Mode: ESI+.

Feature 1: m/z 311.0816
92.0491 / 8% <C6H6N+ from *c1ccc(N)cc1>
108.0449 / 46% <C6H6NO+>
110.0602 / 3%
124.0514 / 5% <C5H6N3O+>
139.0396 / 3%
141.0525 / 5%
154.0611 / 16% <C6H8N3O2+ from *Nc1cc(OC)nc(OC)n1>
155.0670 / 5%
156.0109 / 26% <C6H6NO2S+ from *S(=O)(=O)c1ccc(N)cc1>
156.0772 / 100% <C6H10N3O2+ from *Nc1cc(OC)nc(OC)n1>
157.0132 / 4%
157.0482 / 4%
157.0825 / 10%
173.0575 / 18% <C9H7N3O+•>
218.0220 / 15% <C6H8N3O4S+ from *S(=O)(=O)Nc1cc(OC)nc(OC)n1>
230.0807 / 8%
245.1046 / 17% <C12H13N4O2+ loss of H2O2S>
311.0822 / 12% <precursor>
Call: Likely Sulfadimethoxine, COc1cc(NS(=O)(=O)c2ccc(N)cc2)nc(OC)n1 (C12H14N4O4S, [M+H]+). Class: Benzene and substituted derivatives. Elutes at 3.9 min.
Ranked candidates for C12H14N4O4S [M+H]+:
  Sulfadimethoxine, COc1cc(NS(=O)(=O)c2ccc(N)cc2)nc(OC)n1 (0.78)
  sulphamoprine, COc1cc(OC)nc(NS(=O)(=O)c2ccc(N)cc2)n1 (0.09)
  Sulfadoxine, COc1ncnc(NS(=O)(=O)c2ccc(N)cc2)c1OC (0.05)
  not listed (0.08)

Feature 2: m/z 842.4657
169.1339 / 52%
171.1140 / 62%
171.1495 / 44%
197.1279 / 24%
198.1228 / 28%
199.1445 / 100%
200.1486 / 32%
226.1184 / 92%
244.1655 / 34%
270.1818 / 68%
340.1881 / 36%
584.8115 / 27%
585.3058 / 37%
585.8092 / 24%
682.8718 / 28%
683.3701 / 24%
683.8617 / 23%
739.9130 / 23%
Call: Low-mass fragments fit 171.1495 C9H19N2O+, 169.1339 C9H17N2O+. Formula: undetermined. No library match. Elutes at 3.9 min.

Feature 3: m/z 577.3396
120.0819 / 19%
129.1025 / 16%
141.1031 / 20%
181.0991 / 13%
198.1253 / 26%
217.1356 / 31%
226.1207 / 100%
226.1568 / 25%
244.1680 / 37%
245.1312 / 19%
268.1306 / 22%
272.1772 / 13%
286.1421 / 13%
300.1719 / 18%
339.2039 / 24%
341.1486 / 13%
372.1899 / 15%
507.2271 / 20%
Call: Low-mass fragments fit 141.1031 C7H13N2O+, 129.1025 C6H13N2O+. Formula: undetermined. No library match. Elutes at 3.9 min.

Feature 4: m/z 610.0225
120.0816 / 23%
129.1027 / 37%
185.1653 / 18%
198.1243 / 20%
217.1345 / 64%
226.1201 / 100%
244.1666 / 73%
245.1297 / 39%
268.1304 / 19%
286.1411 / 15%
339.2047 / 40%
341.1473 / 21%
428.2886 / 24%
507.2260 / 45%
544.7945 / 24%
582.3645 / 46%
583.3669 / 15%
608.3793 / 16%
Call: Low-mass fragments fit 129.1027 C6H13N2O+, 120.0816 C8H10N+. Often a marker: 120.0816 (phenylalanine immonium); isomers are possible. Formula: undetermined. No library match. Elutes at 3.9 min.

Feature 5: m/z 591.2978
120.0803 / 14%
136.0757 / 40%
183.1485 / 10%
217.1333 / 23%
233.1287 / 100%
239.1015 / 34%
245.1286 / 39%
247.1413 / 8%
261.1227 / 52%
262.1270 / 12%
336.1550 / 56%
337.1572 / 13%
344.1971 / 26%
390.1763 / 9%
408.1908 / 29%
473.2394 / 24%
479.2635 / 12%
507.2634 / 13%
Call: Low-mass fragments fit 136.0757 C8H10NO+, 120.0803 C8H10N+. Often a marker: 136.0757 (tyrosine immonium); isomers are possible. Formula: undetermined. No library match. Elutes at 4.0 min.

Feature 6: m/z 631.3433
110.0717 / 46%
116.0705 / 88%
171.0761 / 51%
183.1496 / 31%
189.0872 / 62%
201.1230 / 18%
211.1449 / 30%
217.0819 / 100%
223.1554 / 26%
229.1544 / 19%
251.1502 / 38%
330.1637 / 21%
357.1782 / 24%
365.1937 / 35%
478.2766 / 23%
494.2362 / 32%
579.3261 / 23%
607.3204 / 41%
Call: Low-mass fragments fit 171.0761 C7H11N2O3+, 116.0705 C5H10NO2+. Formula: undetermined. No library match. Elutes at 4.1 min.

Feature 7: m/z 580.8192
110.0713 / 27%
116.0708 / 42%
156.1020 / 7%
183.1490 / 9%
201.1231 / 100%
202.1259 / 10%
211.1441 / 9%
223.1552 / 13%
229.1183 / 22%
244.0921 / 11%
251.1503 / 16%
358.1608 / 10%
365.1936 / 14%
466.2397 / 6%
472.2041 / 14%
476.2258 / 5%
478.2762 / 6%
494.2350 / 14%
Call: Low-mass fragments fit 156.1020 C8H14NO2+, 116.0708 C5H10NO2+, 110.0713 C5H8N3+. Often a marker: 110.0713 (histidine immonium); isomers are possible. Formula: undetermined. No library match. Elutes at 4.1 min.

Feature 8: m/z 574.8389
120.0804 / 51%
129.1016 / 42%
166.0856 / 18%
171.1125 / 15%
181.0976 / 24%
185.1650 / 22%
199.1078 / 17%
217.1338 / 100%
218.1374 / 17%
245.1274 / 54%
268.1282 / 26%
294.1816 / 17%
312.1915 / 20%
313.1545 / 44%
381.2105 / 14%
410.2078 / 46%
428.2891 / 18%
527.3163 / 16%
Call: Low-mass fragments fit 120.0804 C8H10N+. Often a marker: 120.0804 (phenylalanine immonium); isomers are possible. Formula: undetermined. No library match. Elutes at 4.2 min.

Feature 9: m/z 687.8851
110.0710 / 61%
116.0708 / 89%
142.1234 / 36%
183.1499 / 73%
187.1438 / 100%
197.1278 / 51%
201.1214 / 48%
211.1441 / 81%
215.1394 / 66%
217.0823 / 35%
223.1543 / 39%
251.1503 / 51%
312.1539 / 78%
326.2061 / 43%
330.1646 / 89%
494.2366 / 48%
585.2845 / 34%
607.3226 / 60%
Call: Low-mass fragments fit 142.1234 C8H16NO+, 116.0708 C5H10NO2+, 110.0710 C5H8N3+. Often a marker: 110.0710 (histidine immonium); isomers are possible. Formula: undetermined. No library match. Elutes at 4.2 min.

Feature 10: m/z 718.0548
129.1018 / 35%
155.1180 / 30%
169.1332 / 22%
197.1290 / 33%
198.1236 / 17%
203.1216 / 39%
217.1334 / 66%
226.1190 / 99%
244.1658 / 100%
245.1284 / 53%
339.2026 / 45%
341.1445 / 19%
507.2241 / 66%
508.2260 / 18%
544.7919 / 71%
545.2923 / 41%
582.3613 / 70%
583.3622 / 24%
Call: Low-mass fragments fit 155.1180 C8H15N2O+. Formula: undetermined. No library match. Elutes at 4.2 min.

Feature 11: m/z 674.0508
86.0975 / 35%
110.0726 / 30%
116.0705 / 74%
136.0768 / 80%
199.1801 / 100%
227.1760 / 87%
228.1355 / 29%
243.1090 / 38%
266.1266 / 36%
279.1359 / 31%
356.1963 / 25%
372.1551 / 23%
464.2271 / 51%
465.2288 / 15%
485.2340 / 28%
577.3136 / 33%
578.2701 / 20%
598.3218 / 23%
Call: Low-mass fragments fit 116.0705 C5H10NO2+. Formula: undetermined. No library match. Elutes at 4.2 min.

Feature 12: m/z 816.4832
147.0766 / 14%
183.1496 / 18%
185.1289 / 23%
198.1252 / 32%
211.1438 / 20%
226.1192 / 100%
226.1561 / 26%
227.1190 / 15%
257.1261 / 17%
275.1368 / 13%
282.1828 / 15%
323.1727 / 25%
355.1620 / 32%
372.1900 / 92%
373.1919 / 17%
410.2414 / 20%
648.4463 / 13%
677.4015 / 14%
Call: Low-mass fragments fit 147.0766 C5H11N2O3+. Formula: undetermined. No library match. Elutes at 4.3 min.

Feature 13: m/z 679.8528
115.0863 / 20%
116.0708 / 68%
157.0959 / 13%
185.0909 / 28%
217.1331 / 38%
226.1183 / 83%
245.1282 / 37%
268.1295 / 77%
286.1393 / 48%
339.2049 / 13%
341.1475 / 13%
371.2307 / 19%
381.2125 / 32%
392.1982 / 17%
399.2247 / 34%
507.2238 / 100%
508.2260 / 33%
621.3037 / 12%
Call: Low-mass fragments fit 116.0708 C5H10NO2+, 115.0863 C5H11N2O+. Formula: undetermined. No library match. Elutes at 4.4 min.

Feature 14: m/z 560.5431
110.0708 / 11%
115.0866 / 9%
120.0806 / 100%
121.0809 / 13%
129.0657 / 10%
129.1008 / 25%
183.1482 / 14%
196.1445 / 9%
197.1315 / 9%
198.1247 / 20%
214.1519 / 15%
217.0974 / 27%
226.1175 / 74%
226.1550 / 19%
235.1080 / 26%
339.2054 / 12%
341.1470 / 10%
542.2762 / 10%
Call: Low-mass fragments fit 129.0657 C5H9N2O2+, 120.0806 C8H10N+, 115.0866 C5H11N2O+, 110.0708 C5H8N3+. Often a marker: 120.0806 (phenylalanine immonium); isomers are possible. Formula: undetermined. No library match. Elutes at 4.5 min.

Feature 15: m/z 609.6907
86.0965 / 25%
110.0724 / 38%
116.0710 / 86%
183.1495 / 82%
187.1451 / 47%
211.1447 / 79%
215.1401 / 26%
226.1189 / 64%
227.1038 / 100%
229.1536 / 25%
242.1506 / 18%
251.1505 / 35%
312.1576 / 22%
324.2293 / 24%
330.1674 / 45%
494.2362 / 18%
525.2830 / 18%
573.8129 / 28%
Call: Low-mass fragments fit 116.0710 C5H10NO2+, 86.0965 C5H12N+. Often a marker: 86.0965 (leucine or isoleucine immonium); isomers are possible. Formula: undetermined. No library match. Elutes at 4.6 min.

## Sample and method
Sample origin: Homo sapiens
Acquired on: maXis
Study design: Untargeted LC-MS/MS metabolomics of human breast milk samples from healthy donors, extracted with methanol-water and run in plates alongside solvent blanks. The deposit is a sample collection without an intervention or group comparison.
Sample metadata: material: breast milk; extract: methanol-water (4:1); method: positive ESI, C18 RP-UPLC, maXis Impact, 5 uL injection; clinical group: healthy
Repository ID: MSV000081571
